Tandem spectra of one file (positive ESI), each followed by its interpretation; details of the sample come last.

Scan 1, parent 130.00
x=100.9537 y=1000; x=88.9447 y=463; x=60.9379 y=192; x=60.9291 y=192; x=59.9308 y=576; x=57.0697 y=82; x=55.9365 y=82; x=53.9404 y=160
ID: Likely inorganic or metal-containing ion. (p = 0.80). RT 12.6 min.

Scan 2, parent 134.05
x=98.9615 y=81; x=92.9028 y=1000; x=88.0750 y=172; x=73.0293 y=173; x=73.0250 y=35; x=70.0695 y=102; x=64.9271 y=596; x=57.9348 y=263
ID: Likely inorganic or metal-containing ion. A better scan would help confirm this. (p = 0.78). RT 12.6 min.

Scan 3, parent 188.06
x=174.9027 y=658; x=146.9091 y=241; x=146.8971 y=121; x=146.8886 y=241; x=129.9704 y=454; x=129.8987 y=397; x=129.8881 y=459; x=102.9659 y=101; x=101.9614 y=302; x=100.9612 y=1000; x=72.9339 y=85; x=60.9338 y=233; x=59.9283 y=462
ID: Likely inorganic or metal-containing ion. A better scan would help confirm this. (p = 0.78). RT 12.6 min.

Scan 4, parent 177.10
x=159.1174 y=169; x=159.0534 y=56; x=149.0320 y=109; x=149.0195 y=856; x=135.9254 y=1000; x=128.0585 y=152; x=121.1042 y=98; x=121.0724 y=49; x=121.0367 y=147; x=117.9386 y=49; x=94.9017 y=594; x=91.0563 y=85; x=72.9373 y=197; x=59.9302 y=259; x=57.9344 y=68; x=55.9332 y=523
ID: Likely inorganic or metal-containing ion. A better scan would help confirm this. (p = 0.78). RT 12.7 min.

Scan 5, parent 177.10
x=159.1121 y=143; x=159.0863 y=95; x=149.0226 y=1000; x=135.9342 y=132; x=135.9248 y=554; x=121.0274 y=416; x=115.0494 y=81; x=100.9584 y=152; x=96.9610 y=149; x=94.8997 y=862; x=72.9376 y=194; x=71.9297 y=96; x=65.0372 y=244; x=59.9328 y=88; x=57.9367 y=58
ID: Likely inorganic or metal-containing ion. A better scan would help confirm this. (p = 0.78). RT 12.6 min.

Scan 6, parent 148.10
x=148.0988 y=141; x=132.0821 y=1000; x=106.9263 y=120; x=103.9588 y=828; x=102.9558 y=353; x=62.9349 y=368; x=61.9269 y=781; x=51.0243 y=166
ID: Likely inorganic or metal-containing ion. A better scan would help confirm this. (p = 0.78). RT 12.6 min.

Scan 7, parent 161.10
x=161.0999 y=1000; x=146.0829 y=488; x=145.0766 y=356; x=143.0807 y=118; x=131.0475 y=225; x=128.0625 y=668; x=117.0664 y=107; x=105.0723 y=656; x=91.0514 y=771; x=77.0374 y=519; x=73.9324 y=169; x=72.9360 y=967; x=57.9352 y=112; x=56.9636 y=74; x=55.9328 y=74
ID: Likely inorganic or metal-containing ion. A better scan would help confirm this. (p = 0.78). RT 12.7 min.

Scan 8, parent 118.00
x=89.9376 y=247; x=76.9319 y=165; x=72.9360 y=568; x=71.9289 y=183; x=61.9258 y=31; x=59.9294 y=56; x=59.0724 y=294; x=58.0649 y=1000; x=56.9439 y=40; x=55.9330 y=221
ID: Likely inorganic or metal-containing ion. (p = 0.80). RT 12.7 min.

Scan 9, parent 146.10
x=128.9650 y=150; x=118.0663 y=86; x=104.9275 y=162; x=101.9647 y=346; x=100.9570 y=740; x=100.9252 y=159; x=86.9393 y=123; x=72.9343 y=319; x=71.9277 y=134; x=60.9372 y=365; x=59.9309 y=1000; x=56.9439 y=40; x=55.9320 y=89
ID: Likely inorganic or metal-containing ion. (p = 0.80). RT 12.6 min.

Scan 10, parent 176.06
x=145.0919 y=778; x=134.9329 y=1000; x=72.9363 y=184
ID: Likely inorganic or metal-containing ion. A better scan would help confirm this. (p = 0.78). RT 12.6 min.

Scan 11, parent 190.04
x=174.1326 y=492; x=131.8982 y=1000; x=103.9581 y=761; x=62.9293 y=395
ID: Likely inorganic or metal-containing ion. A better scan would help confirm this. (p = 0.78). RT 12.6 min.

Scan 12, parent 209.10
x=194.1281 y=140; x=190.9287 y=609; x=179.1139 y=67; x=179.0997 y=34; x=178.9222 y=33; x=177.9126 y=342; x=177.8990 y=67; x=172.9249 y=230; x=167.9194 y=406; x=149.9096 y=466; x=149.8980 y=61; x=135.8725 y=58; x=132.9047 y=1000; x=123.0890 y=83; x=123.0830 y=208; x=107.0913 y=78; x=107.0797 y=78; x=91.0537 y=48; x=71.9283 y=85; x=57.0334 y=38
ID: Likely inorganic or metal-containing ion. (p = 0.80). RT 12.6 min.

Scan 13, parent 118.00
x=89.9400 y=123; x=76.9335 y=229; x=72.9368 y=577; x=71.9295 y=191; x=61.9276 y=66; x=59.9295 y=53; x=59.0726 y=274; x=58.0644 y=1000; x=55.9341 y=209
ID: Likely inorganic or metal-containing ion. (p = 0.80). RT 12.6 min.

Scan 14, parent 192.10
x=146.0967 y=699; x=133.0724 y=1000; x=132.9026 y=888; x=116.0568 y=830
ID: Likely inorganic or metal-containing ion. A better scan would help confirm this. (p = 0.78). RT 12.6 min.

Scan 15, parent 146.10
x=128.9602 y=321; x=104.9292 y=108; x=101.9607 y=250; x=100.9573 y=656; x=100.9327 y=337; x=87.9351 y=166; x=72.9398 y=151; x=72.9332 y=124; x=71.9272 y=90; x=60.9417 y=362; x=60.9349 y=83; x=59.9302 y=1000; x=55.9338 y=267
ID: Likely inorganic or metal-containing ion. (p = 0.80). RT 12.7 min.

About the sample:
Acquired on: ABI Sciex 5600 TripleTOF
Preparation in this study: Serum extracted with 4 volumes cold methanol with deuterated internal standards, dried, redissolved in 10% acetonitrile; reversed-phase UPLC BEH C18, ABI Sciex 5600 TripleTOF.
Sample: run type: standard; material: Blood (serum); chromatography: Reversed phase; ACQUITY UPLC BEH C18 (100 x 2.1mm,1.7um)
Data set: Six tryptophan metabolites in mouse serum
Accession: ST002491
